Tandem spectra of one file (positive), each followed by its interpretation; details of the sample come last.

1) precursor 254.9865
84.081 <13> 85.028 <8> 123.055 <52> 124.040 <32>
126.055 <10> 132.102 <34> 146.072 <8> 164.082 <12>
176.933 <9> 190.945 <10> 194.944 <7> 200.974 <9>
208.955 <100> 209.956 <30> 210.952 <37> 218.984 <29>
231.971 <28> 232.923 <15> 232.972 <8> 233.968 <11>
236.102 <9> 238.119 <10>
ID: Unknown. Observed at 0.3 min.

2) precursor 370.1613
70.065 <33>[C4H8N+] 84.044 <5>[C4H6NO+] 96.044 <4> 97.029 <13>[C5H5O2+]
111.044 <4> 116.071 <20>[C5H10NO2+] 127.039 <4> 128.071 <11>[C6H10NO2+]
144.066 <10>[C6H10NO3+] 181.097 <22>[C9H13N2O2+] 192.066 <30>[C10H10NO3+] 209.092 <100>[C10H13N2O3+]
210.076 <4>[C10H12NO4+] 210.096 <13> 220.060 <7>[C11H10NO4+] 226.119 <5>[C10H16N3O3+]
227.103 <49>[C10H15N2O4+] 317.113 <10>[C16H17N2O5+] 323.124 <4>[C15H19N2O6+] 335.124 <14>[C16H19N2O6+]
353.134 <4>[C16H21N2O7+] 370.162 <8>[C16H24N3O7+ precursor]
ID: Tentative composition C16H24N3O7+. Observed at 0.4 min.

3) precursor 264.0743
56.050 <6>[C3H6N+] 70.065 <6>[C4H8N+] 74.060 <12>[C3H8NO+] 84.081 <4>[C5H10N+]
86.060 <3> 87.044 <3> 102.055 <30>[C4H8NO2+] 122.071 <100>[C6H8N3+]
123.075 <4> 127.039 <5>[C6H7O3+] 134.097 <3> 136.076 <8>[C8H10NO+]
140.071 <8>[C7H10NO2+] 144.048 <19> 160.076 <4>[C10H10NO+] 167.093 <3>
174.022 <3> 219.113 <3> 246.112 <4> 247.108 <4>
248.128 <4> 264.074 <10>[C10H15KN3O3+ precursor]
ID: Likely formula C10H15N3O3 ([M+K]+, ion C10H15KN3O3+). Another ion of the same compound would help confirm this. Observed at 0.5 min.

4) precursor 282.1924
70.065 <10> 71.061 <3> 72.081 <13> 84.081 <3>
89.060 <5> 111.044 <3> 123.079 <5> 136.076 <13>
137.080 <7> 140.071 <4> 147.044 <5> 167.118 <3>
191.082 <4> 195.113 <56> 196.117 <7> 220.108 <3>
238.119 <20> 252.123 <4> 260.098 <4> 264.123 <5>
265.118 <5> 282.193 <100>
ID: By mass alone: 167.118 C9H15N2O+, 89.060 C4H9O2+, 84.081 C5H10N+, 72.081 C4H10N+, 71.061 C3H7N2+, 70.065 C4H8N+. Observed at 0.6 min.

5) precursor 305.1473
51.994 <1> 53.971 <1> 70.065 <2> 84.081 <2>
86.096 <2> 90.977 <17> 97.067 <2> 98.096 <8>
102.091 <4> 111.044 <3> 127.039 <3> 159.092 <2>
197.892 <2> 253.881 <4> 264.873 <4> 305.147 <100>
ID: Composition C14H22N2NaO4+; not identified further. Another ion of the same compound would help confirm this. Observed at 0.7 min.

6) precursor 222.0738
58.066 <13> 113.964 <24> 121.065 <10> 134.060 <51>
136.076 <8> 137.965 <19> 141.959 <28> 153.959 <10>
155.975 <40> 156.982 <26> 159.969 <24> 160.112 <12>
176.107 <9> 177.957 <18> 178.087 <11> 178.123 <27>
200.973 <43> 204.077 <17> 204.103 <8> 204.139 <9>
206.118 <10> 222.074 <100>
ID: Tentative composition C9H13NNaO4+. Another ion of the same compound would help confirm this. Observed at 0.7 min.

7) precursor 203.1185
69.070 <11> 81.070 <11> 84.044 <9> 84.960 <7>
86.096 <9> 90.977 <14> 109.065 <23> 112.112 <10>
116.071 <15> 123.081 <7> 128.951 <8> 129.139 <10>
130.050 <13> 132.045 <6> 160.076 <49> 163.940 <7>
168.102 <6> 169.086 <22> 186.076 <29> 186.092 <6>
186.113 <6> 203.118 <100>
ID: Mass differences fit NH3 to 186.092. By mass alone: 129.139 C7H17N2+, 123.081 C8H11O+, 109.065 C7H9O+, 84.044 C4H6NO+, 81.070 C6H9+, 69.070 C5H9+. Observed at 0.8 min.

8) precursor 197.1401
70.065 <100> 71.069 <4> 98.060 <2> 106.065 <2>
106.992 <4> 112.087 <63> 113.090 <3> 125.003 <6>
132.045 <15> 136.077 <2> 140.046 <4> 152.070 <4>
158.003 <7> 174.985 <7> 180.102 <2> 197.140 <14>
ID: By mass alone: 112.087 C5H10N3+, 70.065 C4H8N+. Observed at 0.8 min.

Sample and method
Sample origin: Homo sapiens
Mass spectrometer: Q Exactive
Study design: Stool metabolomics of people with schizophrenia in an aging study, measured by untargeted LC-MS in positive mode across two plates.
Clinical group: schizophrenia
Material: stool
Method: positive mode, Q Exactive
Dataset: Schizophrenia and aging study
